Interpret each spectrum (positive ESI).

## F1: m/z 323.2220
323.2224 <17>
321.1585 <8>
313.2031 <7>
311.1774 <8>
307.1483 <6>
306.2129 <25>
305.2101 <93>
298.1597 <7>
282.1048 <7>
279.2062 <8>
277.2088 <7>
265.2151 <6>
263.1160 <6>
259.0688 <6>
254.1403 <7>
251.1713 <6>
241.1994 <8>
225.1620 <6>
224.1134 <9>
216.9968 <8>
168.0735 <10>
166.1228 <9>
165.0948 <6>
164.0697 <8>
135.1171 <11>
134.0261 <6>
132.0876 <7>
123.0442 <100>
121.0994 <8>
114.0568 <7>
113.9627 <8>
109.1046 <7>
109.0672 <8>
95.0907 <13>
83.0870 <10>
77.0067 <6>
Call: C19H31O4+; most likely C19H30O4 as [M+H]+. No structure assigned. Confidence 0.84. Observed at 6.4 min.
Peak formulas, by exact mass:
323.2224: precursor
305.2101: C19H29O3+ (H2O lost)
265.2151: C17H29O2+ (C2H2O2 lost)
135.1171: C10H15+
123.0442: C7H7O2+
Ranked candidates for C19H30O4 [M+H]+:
1-(3,5-dihydroxyphenyl)-12-hydroxytridecan-2-one, CC(O)CCCCCCCCCC(=O)Cc1cc(O)cc(O)c1 0.12
13-(3,5-dihydroxyphenyl)-12-hydroxytridecan-6-one, CCCCCC(=O)CCCCCC(O)Cc1cc(O)cc(O)c1 0.06
O=C(O)CCCCCCCCCCCCc1ccc(O)c(O)c1 (in silico) 0.03
other 0.79

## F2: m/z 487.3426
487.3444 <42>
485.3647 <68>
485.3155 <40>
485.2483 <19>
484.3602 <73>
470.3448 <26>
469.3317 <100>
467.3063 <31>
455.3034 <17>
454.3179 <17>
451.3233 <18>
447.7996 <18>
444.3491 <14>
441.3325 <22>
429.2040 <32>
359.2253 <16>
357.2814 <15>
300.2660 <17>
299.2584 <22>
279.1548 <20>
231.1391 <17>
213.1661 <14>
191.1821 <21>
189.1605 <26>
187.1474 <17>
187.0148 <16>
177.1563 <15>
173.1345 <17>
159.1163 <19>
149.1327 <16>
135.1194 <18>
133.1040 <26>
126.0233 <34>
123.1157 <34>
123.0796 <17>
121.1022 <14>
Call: Ion formula C30H47O5+; adduct and structure open. Some main peaks are unassigned, so the spectrum may be mixed. Observed at 6.4 min.

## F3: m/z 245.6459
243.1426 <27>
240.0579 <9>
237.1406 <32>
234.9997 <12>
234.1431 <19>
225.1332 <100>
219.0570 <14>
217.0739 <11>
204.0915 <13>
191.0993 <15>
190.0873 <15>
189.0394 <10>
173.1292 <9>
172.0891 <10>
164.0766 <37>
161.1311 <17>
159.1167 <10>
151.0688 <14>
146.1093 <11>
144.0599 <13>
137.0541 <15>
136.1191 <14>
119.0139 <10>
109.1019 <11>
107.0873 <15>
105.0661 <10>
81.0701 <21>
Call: No annotation. Observed at 6.4 min.

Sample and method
Species: Mus musculus
MS platform: maXis
Study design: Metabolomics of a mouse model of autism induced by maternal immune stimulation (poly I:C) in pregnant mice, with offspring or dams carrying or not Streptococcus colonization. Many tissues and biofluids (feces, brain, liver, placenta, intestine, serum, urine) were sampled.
Material: cecum
Project: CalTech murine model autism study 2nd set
